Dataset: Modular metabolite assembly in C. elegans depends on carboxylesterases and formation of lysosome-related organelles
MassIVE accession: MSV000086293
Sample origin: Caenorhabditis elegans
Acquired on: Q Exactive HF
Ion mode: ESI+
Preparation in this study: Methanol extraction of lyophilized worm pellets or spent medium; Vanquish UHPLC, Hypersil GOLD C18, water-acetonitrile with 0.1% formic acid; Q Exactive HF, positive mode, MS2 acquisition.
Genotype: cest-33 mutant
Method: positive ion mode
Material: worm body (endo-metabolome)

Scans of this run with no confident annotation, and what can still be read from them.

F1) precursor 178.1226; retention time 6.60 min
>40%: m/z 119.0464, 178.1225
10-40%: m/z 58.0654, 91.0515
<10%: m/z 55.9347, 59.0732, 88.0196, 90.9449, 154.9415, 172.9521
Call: Ion formula probably C11H16NO+. The call may need more than this one scan.

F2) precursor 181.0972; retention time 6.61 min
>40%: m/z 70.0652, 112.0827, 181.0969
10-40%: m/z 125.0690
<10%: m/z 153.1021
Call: Composition C9H13N2O2+; not identified further. This scan alone may not settle the call. Estimated probability 0.97.
Annotated peaks: m/z 70.0652 C4H8N+; m/z 153.1021 C8H13N2O+ (CO lost); m/z 181.0969 C9H13N2O2+ (precursor)
Possible structures for C9H12N2O2 [M+H]+ (probability): CC=C1NC(=O)C2CCCN2C1=O (0.16); something else (0.84)

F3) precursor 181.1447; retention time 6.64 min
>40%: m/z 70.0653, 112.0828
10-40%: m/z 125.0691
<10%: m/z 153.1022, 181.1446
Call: Composition C9H17N4+; not identified further. This scan alone may not settle the call. Estimated probability 0.97.
Annotated peaks: m/z 70.0653 C4H8N+; m/z 181.1446 C9H17N4+ (precursor)

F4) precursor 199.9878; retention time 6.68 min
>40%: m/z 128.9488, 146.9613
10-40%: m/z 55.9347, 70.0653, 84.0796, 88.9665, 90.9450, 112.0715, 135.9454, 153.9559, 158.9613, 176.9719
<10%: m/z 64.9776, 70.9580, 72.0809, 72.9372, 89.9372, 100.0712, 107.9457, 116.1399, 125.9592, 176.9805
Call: Likely inorganic or metal-containing ion. Estimated probability 0.80.

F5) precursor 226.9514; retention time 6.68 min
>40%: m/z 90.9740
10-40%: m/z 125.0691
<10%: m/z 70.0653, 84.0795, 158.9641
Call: Reads as salt cluster ion (C3H3O6Na4+). Estimated probability 0.97.

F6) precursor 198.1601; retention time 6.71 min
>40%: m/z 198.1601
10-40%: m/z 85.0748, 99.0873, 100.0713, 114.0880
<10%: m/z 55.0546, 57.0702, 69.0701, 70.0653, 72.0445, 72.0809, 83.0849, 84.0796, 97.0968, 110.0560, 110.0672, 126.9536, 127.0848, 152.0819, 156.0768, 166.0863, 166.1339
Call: Ion formula probably C10H20N3O+.

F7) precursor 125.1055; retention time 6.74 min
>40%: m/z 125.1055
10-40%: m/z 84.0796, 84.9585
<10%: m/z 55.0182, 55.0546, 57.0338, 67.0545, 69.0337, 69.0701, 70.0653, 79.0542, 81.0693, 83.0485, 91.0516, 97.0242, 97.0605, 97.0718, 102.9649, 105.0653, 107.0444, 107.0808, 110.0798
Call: Small ions: 81.0693 C6H9+.

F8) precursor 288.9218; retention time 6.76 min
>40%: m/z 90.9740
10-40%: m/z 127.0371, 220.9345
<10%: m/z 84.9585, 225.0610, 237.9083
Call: Likely inorganic or metal-containing ion. Estimated probability 0.80.

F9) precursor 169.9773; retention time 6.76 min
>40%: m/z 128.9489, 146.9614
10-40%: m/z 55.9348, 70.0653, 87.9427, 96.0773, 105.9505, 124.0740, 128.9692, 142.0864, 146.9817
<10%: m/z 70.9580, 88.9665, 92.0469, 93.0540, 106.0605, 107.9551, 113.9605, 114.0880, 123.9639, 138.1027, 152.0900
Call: Likely inorganic or metal-containing ion. Estimated probability 0.80.

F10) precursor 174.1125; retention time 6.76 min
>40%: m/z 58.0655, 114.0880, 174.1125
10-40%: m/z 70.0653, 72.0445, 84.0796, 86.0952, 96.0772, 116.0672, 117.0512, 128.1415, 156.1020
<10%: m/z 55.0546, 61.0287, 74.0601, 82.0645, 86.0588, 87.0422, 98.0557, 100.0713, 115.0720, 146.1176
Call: C8H16NO3+; most likely C8H15NO3 as [M+H]+. No structure assigned.

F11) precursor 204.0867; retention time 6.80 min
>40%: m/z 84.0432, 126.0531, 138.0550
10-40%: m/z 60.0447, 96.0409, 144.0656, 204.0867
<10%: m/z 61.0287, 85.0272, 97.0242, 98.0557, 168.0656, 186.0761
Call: Ion formula probably C8H14NO5+. The call may need more than this one scan. Estimated probability 0.67.
Annotated peaks: m/z 60.0447 C2H6NO+; m/z 61.0287 C2H5O2+; m/z 84.0432 C4H6NO+; m/z 85.0272 C4H5O2+; m/z 126.0531 C6H8NO2+ (C2H6O3 lost); m/z 138.0550 C7H8NO2+ (CH6O3 lost); m/z 204.0867 C8H14NO5+ (precursor)
Possible structures for C8H15NO6 [M+H-H2O]+ (probability): N-acetylglucosamine, CC(=O)NC1C(O)OC(CO)C(O)C1O (0.29); N-Acetyl-D-Mannosamine, CC(=O)NC(C=O)C(O)C(O)C(O)CO (0.03); something else (0.68)

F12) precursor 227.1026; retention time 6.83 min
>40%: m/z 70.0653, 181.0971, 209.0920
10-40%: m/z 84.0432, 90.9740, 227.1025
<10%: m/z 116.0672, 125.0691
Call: Composition C10H15N2O4+; not identified further. This scan alone may not settle the call.

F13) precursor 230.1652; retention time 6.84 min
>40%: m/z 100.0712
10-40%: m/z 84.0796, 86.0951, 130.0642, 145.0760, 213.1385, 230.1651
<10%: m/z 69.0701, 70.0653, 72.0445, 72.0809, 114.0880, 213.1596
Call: Composition C14H20N3+; not identified further. This scan alone may not settle the call.

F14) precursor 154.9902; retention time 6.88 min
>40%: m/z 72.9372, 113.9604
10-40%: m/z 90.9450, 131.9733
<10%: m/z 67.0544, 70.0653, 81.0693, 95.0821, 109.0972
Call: Likely inorganic or metal-containing ion. Estimated probability 0.80.

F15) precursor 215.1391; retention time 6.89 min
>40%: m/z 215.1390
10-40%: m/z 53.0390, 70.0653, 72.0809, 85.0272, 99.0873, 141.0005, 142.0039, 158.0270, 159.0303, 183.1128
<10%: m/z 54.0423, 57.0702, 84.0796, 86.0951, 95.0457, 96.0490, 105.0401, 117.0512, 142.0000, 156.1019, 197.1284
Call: C10H19N2O3+; most likely C10H18N2O3 as [M+H]+. No structure assigned.

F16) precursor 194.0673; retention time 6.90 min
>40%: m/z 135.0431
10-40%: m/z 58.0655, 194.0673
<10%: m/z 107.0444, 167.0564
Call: Ion formula probably C7H8N5O2+. The call may need more than this one scan.

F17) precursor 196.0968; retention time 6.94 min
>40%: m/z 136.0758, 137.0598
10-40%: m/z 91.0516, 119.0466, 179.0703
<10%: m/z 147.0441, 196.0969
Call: Ion formula probably C10H14NO3+. Another ion of the same compound would help confirm this.

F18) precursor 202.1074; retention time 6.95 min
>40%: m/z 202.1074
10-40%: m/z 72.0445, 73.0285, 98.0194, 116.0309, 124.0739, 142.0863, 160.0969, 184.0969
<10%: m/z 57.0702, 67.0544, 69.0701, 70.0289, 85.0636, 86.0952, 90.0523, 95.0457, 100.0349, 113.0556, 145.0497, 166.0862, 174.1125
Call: Composition C9H16NO4+; not identified further. Another ion of the same compound would help confirm this.

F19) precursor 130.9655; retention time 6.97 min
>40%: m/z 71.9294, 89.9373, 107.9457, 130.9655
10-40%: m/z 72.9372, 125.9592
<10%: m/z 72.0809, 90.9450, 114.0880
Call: Likely inorganic or metal-containing ion. Estimated probability 0.80.

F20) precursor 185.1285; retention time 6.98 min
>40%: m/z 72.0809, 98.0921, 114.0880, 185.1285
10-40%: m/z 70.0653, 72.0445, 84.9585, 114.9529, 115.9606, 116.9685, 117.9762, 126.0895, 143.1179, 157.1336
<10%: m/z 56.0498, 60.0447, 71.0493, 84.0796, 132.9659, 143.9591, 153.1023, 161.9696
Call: Ion formula probably C9H17N2O2+. The call may need more than this one scan.

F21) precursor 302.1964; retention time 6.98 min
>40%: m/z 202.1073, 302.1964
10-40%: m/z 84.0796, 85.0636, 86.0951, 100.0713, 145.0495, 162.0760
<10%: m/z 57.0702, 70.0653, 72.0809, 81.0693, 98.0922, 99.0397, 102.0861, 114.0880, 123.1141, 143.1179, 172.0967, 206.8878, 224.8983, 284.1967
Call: Small ions: 162.0760 C7H8N5+, 145.0495 C7H5N4+, 81.0693 C6H9+.

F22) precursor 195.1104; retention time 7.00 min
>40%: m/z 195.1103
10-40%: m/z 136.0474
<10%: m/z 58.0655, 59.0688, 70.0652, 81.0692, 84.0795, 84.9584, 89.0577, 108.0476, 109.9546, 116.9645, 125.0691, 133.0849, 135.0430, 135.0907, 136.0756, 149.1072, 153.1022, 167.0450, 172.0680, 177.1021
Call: Composition C8H16N2NaO2+; not identified further. Another ion of the same compound would help confirm this.
